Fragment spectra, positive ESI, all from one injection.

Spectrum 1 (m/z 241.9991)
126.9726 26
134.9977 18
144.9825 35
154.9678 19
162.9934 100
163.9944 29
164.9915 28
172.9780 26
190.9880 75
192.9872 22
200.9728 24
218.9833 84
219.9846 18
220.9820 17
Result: Likely inorganic or metal-containing ion. (p = 0.80). Elutes at 0.2 min.

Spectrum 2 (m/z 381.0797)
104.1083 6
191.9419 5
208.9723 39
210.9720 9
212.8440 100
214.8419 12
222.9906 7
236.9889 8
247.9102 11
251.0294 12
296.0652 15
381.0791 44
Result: Likely inorganic or metal-containing ion. (p = 0.80). Elutes at 0.2 min.

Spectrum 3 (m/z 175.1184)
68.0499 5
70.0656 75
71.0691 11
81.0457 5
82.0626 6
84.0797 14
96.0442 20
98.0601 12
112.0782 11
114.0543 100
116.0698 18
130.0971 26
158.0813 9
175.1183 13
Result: Tentatively Arginine, NC(N)=NCCCC(N)C(=O)O (C6H14N4O2, [M+H]+). Likely class: Carboxylic acids and derivatives. (p = 0.64). Elutes at 0.3 min.
Chance of each structure for C6H14N4O2 [M+H]+: Arginine, NC(N)=NCCCC(N)C(=O)O: 64%; 2-amino-5-(hydrazinylmethylideneamino)pentanoic acid, NNC=NCCCC(N)C(=O)O: 8%; something else: 28%
Annotated peaks: m/z 68.0499 C4H6N+; m/z 70.0656 C4H8N+; m/z 81.0457 C4H5N2+ (loss of C2H10N2O2); m/z 84.0797 C5H10N+ (loss of CH5N3O2); m/z 96.0442 C5H6NO+ (loss of CH9N3O); m/z 98.0601 C5H8NO+ (loss of CH7N3O); m/z 114.0543 C5H8NO2+ (loss of CH7N3); m/z 116.0698 C5H10NO2+ (loss of CH5N3); m/z 130.0971 C5H12N3O+ (loss of CH3NO); m/z 175.1183 C6H15N4O2+ precursor

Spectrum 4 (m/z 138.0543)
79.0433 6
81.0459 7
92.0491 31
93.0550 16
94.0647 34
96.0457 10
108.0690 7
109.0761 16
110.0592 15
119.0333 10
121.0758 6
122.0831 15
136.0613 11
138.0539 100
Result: The ion is C7H8NO2+. A better scan would help confirm this. Elutes at 0.3 min.

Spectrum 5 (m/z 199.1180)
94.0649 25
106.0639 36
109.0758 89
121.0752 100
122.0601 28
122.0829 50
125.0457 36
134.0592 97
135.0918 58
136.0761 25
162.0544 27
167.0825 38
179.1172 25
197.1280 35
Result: Tentative composition C8H15N4O2+. This ion alone may not settle the call. (p = 0.78). Elutes at 0.3 min.
Annotated peaks: m/z 94.0649 C6H8N+; m/z 106.0639 C7H8N+ (loss of CH7N3O2); m/z 109.0758 C6H9N2+ (loss of C2H6N2O2); m/z 121.0752 C7H9N2+ (loss of CH6N2O2); m/z 122.0601 C7H8NO+ (loss of CH7N3O); m/z 122.0829 C7H10N2+•; m/z 125.0457 C4H5N4O+ (loss of C4H10O)

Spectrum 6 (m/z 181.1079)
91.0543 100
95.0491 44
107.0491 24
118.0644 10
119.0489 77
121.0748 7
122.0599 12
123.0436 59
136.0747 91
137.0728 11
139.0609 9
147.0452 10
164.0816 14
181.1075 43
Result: Tentative composition C8H13N4O+. Elutes at 0.3 min.

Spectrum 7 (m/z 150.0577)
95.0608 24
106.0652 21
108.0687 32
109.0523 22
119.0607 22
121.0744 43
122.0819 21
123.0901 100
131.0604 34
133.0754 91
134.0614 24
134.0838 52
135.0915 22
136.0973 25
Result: Tentative composition C5H12NO2S+. A better scan would help confirm this. Some main peaks are unassigned, so the spectrum may be mixed. Elutes at 0.3 min.

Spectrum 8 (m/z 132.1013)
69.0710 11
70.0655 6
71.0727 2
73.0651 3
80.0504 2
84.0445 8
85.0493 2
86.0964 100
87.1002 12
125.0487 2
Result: [M+H]+ of C6H13NO2; a weak lead is Leucine, CC(C)CC(N)C(=O)O or something close to it. Likely class: Carboxylic acids and derivatives. (p = 0.62). Elutes at 0.4 min.
Chance of each structure for C6H13NO2 [M+H]+: Leucine, CC(C)CC(N)C(=O)O: 62%; Isoleucine, CCC(C)C(N)C(=O)O: 5%; something else: 33%
Annotated peaks: m/z 70.0655 C4H8N+ (loss of C2H6O2); m/z 84.0445 C4H6NO+ (loss of C2H8O); m/z 86.0964 C5H12N+ (loss of CH2O2)

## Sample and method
Organism or sample type: Solanum tuberosum
Mass spectrometer: maXis
Preparation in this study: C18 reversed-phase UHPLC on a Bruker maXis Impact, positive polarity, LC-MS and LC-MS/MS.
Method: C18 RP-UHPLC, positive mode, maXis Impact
Title: Food potato 2018
